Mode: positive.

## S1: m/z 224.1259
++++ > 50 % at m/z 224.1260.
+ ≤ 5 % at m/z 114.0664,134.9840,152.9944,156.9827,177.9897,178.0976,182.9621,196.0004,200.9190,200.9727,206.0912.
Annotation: Ion formula C10H19NNaO3+; adduct and structure open. This ion alone may not settle the call. Energy setting: 15.

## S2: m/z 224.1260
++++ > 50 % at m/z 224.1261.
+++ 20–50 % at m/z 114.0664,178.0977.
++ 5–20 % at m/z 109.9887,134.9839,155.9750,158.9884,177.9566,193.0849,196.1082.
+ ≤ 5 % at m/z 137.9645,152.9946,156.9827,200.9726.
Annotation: Ion formula C10H19NNaO3+; adduct and structure open. This ion alone may not settle the call. Energy setting: 25.

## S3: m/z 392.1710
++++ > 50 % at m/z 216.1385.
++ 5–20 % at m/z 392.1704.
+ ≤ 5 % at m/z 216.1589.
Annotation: Ion C20H26NO7+, likely [M+H]+ of C20H25NO7; structure open. This scan alone may not settle the call. Confidence 0.72. Energy setting: 30.
Peak assignments: 216.1385: C14H18NO+ (loss of C6H8O6) | 392.1704: C20H26NO7+ (precursor)

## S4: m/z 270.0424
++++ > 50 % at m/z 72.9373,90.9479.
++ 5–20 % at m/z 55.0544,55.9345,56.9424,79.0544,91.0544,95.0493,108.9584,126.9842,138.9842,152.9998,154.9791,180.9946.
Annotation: Likely iron adduct ion: FeC10H16NO4+. Confidence 0.90. Energy setting: 80.

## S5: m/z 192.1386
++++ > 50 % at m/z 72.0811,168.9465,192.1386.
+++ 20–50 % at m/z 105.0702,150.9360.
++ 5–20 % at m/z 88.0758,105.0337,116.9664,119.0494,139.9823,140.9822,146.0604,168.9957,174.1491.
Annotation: Tentative composition C12H18NO+. Energy setting: 25.

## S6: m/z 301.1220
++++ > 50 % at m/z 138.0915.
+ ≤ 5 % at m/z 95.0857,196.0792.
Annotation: Ion C13H21N2O4S+, likely [M+H]+ of C13H20N2O4S; structure open. Confidence 0.85. Energy setting: 40.
Peak assignments: 138.0915: C8H12NO+ (loss of C5H9NO3S)

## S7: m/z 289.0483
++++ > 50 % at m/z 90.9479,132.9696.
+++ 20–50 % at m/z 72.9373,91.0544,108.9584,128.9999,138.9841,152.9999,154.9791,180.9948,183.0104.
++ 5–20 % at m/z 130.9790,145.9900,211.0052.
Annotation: Likely iron adduct ion: FeC9H17N2O5+. Confidence 0.87. Energy setting: 60.

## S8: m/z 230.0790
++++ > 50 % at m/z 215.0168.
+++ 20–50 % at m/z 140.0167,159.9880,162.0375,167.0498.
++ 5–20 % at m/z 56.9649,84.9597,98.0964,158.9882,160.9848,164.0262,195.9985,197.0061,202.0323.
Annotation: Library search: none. No formula scored well. Energy setting: 40.

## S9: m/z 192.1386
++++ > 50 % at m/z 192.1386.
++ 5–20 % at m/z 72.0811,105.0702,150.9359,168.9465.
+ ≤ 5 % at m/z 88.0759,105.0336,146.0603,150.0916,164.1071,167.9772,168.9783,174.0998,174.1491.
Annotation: Tentative composition C12H18NO+. Energy setting: 15.

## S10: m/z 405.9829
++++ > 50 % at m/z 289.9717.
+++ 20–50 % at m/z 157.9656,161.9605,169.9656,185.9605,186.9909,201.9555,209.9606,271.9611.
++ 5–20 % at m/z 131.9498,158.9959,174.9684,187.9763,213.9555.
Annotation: Reads as inorganic or metal-containing ion. Confidence 0.80. Energy setting: 30.

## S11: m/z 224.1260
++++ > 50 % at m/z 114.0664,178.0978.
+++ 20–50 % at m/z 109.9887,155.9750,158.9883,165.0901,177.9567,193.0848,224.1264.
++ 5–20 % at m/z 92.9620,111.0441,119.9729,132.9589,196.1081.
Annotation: Ion formula C10H19NNaO3+; adduct and structure open. This ion alone may not settle the call. Energy setting: 30.

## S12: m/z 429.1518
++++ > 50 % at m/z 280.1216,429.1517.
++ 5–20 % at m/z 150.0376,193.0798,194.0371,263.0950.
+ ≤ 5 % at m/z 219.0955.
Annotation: [M+H]+ of C22H25ClN4OS; best candidate, uncertain: CSc1ccccc1C(=N)N1CCN(CCc2cc3c(cc2Cl)NC(=O)C3)CC1. Confidence 0.53. Energy setting: 25.
Peak assignments: 150.0376: C8H8NS+ | 193.0798: C10H13N2S+ | 194.0371: C10H9ClNO+ | 263.0950: C14H16ClN2O+ (loss of C8H10N2S) | 280.1216: C14H19ClN3O+ (loss of C8H7NS) | 429.1517: C22H26ClN4OS+ (precursor)
Candidates for C22H25ClN4OS [M+H]+, with the chance of each: 0.53 CSc1ccccc1C(=N)N1CCN(CCc2cc3c(cc2Cl)NC(=O)C3)CC1 | 0.04 N=C(c1ccccc1CS)N1CCN(CCc2cc3c(cc2Cl)NC(=O)C3)CC1 | 0.03 CC(=NSc1ccccc1)N1CCN(CCc2cc3c(cc2Cl)NC(=O)C3)CC1 | 0.40 none of these

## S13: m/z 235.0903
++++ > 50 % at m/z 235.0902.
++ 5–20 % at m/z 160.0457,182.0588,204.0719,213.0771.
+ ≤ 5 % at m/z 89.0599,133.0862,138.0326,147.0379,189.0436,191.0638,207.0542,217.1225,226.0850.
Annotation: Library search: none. No formula scored well. Energy setting: 10.

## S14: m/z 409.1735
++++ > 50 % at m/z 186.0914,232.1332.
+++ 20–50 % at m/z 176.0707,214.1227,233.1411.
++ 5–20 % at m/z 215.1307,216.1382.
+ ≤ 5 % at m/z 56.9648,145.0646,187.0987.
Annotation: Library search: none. No formula scored well. Precursor loses C6H8O6 to 233.1411. Energy setting: 60.

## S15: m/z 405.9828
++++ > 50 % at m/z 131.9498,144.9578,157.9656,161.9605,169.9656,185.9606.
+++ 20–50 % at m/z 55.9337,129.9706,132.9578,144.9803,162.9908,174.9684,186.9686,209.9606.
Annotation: Reads as inorganic or metal-containing ion. Confidence 0.65. Energy setting: 50.

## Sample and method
Study organism: Homo sapiens
Project: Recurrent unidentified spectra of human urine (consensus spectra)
